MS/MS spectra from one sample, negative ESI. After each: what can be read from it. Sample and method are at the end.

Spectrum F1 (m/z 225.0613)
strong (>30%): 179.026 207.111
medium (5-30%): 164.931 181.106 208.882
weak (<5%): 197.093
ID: Best ion formula, uncertain: C7H13O8-. Another ion of the same compound would help confirm this. Some main peaks are unassigned, so the spectrum may be mixed. Observed at 68.7 min. Energy setting: 35.

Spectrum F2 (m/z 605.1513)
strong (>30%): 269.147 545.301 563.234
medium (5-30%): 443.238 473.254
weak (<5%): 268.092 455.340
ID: Best ion formula, uncertain: C28H29O15-. This scan alone may not settle the call. Some main peaks are unassigned, so the spectrum may be mixed. Observed at 68.8 min. Energy setting: 35.

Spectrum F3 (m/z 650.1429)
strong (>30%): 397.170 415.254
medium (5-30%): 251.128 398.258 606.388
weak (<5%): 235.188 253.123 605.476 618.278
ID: Best ion formula, uncertain: C29H29O17-. What was isolated is the M+1 isotope of that ion. The spectrum may be mixed. Observed at 68.8 min. Energy setting: 35.

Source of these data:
Listed for the study as a whole: Petroselinum crispum, blank sample
Acquired on: LTQ-FT (Thermo Fisher Scientific)
This injection: cultivar: Paramount; tissue: shoot; organism: Petroselinum crispum; treatment: cultivation shelf grown, 34S labeled
Title: LC-MS analysis of parsley
